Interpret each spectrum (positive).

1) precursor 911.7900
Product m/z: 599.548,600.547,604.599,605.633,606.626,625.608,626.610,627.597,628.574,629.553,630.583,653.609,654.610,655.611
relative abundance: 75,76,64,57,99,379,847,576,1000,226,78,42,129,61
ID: Ion formula probably C57H106NaO6+. What was isolated is the M+2 isotope of that ion. Observed at 1722 s.

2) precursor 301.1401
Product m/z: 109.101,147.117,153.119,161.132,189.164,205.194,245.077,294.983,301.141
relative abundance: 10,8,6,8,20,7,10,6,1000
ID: Ion C16H22NaO4+, likely [M+Na]+ of C16H22O4; structure open. (p = 0.70). Observed at 1741 s.
Ranked candidates for C16H22O4 [M+Na]+: Dibutyl phthalate, CCCCOC(=O)c1ccccc1C(=O)OCCCC (0.46); none of these (0.54)
Peak assignments: 301.141: C16H22NaO4+ precursor; 245.077: C12H14NaO4+ (loss of C4H8); 189.164: C14H21+ (loss of C2HNaO4); 161.132: C12H17+ (loss of C4H5NaO4); 147.117: C11H15+ (loss of C5H7NaO4); 109.101: C8H13+ (loss of C8H9NaO4)

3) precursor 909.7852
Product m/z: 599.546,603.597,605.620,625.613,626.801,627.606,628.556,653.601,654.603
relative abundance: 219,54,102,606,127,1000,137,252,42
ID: Ion C57H106NaO6+, likely [M+Na]+ of C57H106O6; structure open. Likely class: Glycerolipids. This scan alone may not settle the call. (p = 0.89). Observed at 1716 s.
Peak assignments: 625.613: C40H81O4+

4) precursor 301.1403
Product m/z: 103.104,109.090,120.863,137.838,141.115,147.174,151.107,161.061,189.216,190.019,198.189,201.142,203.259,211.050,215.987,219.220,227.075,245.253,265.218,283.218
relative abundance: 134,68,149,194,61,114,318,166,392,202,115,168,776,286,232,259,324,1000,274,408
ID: Ion formula probably C16H22NaO4+. This scan alone may not settle the call. Observed at 1731 s.

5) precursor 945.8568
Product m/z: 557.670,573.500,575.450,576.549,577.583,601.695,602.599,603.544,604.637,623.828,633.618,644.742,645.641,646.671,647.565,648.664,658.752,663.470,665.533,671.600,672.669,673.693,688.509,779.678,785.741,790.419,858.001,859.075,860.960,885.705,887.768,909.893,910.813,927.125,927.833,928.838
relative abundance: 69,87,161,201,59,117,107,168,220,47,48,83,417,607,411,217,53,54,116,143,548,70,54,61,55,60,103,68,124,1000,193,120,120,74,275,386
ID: Ion formula probably C59H113N2O6+. Another ion of the same compound would help confirm this. Observed at 1724 s.

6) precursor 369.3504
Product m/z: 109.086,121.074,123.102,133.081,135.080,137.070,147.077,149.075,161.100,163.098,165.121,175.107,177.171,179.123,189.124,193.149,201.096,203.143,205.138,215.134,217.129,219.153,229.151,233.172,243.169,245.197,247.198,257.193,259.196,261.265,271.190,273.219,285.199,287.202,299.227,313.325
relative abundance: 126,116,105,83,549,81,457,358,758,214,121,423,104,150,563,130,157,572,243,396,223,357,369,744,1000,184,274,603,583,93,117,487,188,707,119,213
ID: Composition C27H45+; not identified further. This scan alone may not settle the call. Much of the strong signal is not assigned to this ion. Observed at 1740 s.

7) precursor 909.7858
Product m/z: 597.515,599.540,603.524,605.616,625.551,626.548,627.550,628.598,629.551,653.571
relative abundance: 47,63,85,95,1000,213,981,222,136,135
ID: Ion C57H106NaO6+, likely [M+Na]+ of C57H106O6; structure open. Likely class: Glycerolipids. This scan alone may not settle the call. (p = 0.92). Observed at 1724 s.
Peak assignments: 653.571: C40H77O6+; 629.551: C41H73O4+; 625.551: C40H74NaO3+; 599.540: C40H71O3+

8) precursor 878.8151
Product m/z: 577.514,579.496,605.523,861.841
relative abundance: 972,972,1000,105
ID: Ion formula probably C55H108NO6+. This scan alone may not settle the call. Observed at 1724 s.

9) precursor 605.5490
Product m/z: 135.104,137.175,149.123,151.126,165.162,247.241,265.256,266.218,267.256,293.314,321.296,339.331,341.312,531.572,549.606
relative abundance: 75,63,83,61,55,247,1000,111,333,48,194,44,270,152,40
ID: Ion formula probably C39H73O4+. Observed at 1720 s.

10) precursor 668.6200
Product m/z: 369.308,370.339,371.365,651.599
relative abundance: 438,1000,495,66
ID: Ion formula probably C41H82NO5+. This scan alone may not settle the call. Much of the strong signal is not assigned to this ion. Observed at 1714 s.

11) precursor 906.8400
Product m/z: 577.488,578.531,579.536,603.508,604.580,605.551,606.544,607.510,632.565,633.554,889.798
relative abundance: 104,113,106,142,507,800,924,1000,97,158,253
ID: Ion formula probably C57H110NO6+. What was isolated is the M+2 isotope of that ion. (p = 0.83). Observed at 1718 s.

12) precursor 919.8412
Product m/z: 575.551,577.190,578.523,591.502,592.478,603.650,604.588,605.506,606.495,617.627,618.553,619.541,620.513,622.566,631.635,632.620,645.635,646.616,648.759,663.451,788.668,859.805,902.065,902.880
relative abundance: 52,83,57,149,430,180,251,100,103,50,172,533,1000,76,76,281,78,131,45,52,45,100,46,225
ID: Ion formula probably C57H111N2O6+. Another ion of the same compound would help confirm this. (p = 0.82). Observed at 1726 s.
Peak assignments: 620.513: C37H68N2O5+•; 619.541: C38H71N2O4+; 606.495: C36H66N2O5+•; 575.551: C37H71N2O2+

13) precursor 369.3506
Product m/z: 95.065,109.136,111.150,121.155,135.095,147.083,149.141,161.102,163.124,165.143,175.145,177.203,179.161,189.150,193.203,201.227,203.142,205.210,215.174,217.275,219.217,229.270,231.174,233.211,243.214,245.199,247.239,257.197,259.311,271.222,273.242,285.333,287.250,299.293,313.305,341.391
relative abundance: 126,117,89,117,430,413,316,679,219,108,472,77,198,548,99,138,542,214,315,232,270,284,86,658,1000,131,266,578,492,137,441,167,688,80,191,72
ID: Ion formula probably C27H45+. This scan alone may not settle the call. Much of the strong signal is not assigned to this ion. Observed at 1730 s.

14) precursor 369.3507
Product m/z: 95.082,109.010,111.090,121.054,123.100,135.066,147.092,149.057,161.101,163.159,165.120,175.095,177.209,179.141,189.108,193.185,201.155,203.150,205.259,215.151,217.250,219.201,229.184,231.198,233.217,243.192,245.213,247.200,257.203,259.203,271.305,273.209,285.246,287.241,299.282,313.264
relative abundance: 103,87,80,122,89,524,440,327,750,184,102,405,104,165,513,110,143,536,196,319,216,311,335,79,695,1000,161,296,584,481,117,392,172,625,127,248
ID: Composition C27H45+; not identified further. This scan alone may not settle the call. Much of the strong signal is not assigned to this ion. Observed at 1722 s.

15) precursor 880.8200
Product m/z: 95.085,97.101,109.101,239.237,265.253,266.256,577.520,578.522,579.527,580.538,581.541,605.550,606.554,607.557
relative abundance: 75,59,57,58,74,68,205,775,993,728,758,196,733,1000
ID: Ion formula probably C55H108NO6+. What was isolated is the M+2 isotope of that ion. Observed at 1718 s.

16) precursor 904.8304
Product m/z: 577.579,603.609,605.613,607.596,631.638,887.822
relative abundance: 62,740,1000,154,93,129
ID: Ion formula probably C57H110NO6+. Observed at 1724 s.

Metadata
Sample origin: Homo sapiens
Acquired on: LTQ Velos ETD
Run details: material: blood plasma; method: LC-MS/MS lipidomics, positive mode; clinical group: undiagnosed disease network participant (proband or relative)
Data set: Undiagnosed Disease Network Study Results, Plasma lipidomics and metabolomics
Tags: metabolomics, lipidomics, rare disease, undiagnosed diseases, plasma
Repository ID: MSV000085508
